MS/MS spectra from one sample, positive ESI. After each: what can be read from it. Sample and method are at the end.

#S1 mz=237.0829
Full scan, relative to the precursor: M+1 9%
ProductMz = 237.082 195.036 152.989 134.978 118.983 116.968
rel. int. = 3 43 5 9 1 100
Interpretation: Probably not a sample metabolite as such: calcium adduct ion, CaC8H21O3S+. Estimated probability 0.93. RT 17.6 min.

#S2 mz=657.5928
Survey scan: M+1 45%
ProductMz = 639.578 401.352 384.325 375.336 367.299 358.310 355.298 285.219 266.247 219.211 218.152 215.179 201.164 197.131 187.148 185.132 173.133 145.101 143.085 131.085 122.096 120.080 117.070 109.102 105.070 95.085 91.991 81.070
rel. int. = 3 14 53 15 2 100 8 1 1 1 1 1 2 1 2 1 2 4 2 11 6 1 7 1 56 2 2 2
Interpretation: Ion formula probably C42H77N2O3+. Estimated probability 0.65. RT 17.4 min.
Peak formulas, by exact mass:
- 401.352 C26H45N2O+
- 384.325 C26H42NO+
- 375.336 C24H43N2O+
- 358.310 C24H40NO+
- 355.298 C25H39O+
- 131.085 C10H11+
- 122.096 C8H12N+
- 117.070 C9H9+
- 105.070 C8H9+

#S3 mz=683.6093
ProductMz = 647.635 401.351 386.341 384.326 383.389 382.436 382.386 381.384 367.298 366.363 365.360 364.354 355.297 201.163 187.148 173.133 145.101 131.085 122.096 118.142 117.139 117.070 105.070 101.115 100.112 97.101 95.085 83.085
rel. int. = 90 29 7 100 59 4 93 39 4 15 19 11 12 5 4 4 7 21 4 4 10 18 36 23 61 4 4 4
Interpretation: Mass differences fit HCl to 647.635. Fragments with one fitting formula: 145.101 C11H13+, 131.085 C10H11+, 117.139 C6H17N2+, 117.070 C9H9+, 105.070 C8H9+, 100.112 C6H14N+. The spectrum may be mixed. RT 17.6 min.

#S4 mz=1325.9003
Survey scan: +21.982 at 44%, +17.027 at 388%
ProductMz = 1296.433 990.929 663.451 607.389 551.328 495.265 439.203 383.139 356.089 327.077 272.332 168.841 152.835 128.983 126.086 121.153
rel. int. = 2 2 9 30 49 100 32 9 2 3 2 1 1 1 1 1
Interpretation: [2M+H]+ of C42H63O4P, probably Tris(2,4-di-tert-butylphenyl)phosphate, CC(C)(C)c1ccc(OP(=O)(Oc2ccc(C(C)(C)C)cc2C(C)(C)C)Oc2ccc(C(C)(C)C)cc2C(C)(C)C)c(C(C)(C)C)c1. Likely class: Organic phosphoric acids and derivatives. This ion alone may not settle the call. Estimated probability 0.80. RT 17.9 min.

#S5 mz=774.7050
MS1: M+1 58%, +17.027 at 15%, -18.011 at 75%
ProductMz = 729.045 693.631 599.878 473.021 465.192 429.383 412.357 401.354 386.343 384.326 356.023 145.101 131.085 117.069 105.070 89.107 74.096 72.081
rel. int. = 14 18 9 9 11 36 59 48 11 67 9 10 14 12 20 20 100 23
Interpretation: Fragments with one fitting formula: 145.101 C11H13+, 131.085 C10H11+, 117.069 C9H9+, 105.070 C8H9+, 89.107 C4H13N2+, 74.096 C4H12N+, 72.081 C4H10N+. RT 17.4 min.

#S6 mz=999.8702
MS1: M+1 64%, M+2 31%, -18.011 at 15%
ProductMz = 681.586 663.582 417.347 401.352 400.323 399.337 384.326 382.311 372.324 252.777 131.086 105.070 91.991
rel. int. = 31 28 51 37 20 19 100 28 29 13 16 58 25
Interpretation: Fragments with one fitting formula: 131.086 C10H11+, 105.070 C8H9+. RT 17.6 min.

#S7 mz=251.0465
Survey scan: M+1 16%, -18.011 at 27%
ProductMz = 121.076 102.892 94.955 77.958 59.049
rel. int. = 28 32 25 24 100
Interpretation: Fragments with one fitting formula: 121.076 C7H9N2+, 59.049 C3H7O+. RT 17.9 min.

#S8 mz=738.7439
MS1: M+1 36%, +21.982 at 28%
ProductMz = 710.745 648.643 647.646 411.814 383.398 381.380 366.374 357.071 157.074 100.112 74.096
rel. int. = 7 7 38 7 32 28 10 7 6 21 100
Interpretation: Fragments with one fitting formula: 100.112 C6H14N+, 74.096 C4H12N+. RT 17.3 min.

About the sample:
Species: Homo sapiens
Instrument: Thermo Q Exactive Orbitrap
Preparation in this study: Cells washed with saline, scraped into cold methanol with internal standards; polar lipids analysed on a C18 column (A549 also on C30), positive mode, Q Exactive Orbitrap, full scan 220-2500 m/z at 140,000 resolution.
Time: 24 hours
Treatment: 13C3 serine tracer
Material: lung cancer cells
Method: reversed phase C30, positive mode
Strain: A549
Genotype: wild type
Data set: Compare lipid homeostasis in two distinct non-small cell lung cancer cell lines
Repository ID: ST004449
